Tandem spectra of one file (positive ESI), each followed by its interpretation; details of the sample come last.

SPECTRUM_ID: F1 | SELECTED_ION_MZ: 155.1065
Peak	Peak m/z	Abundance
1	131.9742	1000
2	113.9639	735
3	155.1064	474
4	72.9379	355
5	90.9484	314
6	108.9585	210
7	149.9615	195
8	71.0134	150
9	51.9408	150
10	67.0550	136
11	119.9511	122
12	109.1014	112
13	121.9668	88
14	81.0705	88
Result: Tentative composition C9H15O2+. Some main peaks are unassigned, so the spectrum may be mixed. Elutes at 1867 s.

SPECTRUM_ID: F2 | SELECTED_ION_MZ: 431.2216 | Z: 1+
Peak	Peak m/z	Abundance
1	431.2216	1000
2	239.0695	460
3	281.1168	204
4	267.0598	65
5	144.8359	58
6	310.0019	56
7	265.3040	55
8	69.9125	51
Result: Tentative composition C28H31O4+. This scan alone may not settle the call. Elutes at 1867 s.

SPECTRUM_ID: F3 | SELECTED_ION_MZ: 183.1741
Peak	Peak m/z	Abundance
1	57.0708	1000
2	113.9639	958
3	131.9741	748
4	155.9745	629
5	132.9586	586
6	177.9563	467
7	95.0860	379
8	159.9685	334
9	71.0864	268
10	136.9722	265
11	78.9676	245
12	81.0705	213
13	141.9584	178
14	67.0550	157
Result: [M+H-H2O]+ of C12H24O2; a weak lead is Dodecanoic acid, CCCCCCCCCCCC(=O)O or something close to it. Some main peaks are unassigned, so the spectrum may be mixed. Elutes at 1868 s.

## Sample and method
Acquired on: Q Exactive
Method: iterative inclusion list acquisition
Material: sewage sludge
Study: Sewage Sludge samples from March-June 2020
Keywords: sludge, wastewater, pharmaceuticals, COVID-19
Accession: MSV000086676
